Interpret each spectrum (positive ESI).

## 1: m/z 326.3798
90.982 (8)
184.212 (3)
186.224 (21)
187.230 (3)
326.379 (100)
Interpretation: [M]+ of C22H48N; a weak lead is Didecyl-dimethylammonium, CCCCCCCCCC[N+](C)(C)CCCCCCCCCC or something close to it. It comes off at 12.1 min.
Candidates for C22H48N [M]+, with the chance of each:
- Didecyl-dimethylammonium, CCCCCCCCCC[N+](C)(C)CCCCCCCCCC 0.58
- not listed 0.42
Annotated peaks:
- m/z 186.224 C12H28N+
- m/z 326.379 precursor

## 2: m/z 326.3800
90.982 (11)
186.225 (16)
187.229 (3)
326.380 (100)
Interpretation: Composition C22H48N+; not identified further. A better scan would help confirm this. It comes off at 12.1 min.

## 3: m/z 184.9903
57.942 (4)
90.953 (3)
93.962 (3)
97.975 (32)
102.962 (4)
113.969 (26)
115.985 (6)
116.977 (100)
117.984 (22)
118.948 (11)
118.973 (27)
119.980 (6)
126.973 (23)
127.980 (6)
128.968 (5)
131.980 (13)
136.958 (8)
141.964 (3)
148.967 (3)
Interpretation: Reads as inorganic or metal-containing ion. It comes off at 12.4 min.

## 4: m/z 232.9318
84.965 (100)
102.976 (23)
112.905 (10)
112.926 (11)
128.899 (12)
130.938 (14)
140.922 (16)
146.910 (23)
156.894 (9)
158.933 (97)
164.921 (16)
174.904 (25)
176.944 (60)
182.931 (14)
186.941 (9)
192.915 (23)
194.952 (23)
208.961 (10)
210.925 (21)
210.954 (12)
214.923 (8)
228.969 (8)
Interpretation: Reads as inorganic or metal-containing ion. It comes off at 12.5 min.

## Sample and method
Source: Mus musculus
Acquired on: impact
Preparation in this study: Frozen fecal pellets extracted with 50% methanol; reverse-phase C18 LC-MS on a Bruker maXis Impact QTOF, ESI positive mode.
Material: feces
Infection phase: post
Extract: 50% methanol
Health: Chagas disease (infected)
Latitude and longitude as deposited: 32.84 N, 117.26 W
Method: LC-MS C18 positive ESI, maXis Impact
Treatment: Trypanosoma cruzi infection (CL+Luc)
Time: day 24 post-infection
Accession: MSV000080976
